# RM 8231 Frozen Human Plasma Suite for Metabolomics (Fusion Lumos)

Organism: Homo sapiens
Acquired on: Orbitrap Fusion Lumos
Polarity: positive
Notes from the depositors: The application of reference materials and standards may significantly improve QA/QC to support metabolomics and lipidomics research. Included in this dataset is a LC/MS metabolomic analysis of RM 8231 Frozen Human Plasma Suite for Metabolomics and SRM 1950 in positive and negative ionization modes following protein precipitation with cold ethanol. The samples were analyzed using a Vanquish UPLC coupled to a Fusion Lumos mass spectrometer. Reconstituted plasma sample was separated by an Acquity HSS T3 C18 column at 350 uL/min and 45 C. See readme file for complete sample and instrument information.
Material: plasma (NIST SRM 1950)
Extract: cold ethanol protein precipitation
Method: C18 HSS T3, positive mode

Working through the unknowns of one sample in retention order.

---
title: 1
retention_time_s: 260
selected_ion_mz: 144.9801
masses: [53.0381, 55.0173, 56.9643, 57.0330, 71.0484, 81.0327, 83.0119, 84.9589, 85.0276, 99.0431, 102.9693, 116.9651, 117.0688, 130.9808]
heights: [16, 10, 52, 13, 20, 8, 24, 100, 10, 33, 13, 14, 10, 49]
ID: Neutral losses: C2H2O to 102.9693, C2H4O2 to 84.9589. Small ions: 83.0119 C4H3O2+.

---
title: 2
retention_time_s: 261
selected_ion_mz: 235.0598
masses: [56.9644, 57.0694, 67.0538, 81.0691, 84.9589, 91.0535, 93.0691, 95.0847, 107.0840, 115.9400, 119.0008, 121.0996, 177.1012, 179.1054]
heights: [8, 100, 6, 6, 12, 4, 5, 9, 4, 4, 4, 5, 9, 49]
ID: Tentatively 2-chloro-4-piperazin-1-ylphenol, Oc1ccc(N2CCNCC2)cc1Cl (C10H13ClN2O, [M+Na]+). Likely class: Diazinanes. This ion alone may not settle the call.
Assigned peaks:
57.0694 C4H9+
67.0538 C5H7+
81.0691 C6H9+
91.0535 C7H7+
93.0691 C7H9+
95.0847 C7H11+
121.0996 C9H13+
177.1012 C10H13N2O+ loss of ClNa

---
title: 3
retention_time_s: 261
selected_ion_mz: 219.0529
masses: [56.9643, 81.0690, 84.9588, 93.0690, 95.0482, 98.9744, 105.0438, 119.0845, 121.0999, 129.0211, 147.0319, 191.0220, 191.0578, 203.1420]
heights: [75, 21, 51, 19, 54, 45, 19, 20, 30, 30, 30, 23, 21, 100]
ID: Neutral losses: CO to 191.0578, C2H4 to 191.0220. Small ions: 105.0438 C6H5N2+, 95.0482 C6H7O+, 81.0690 C6H9+.
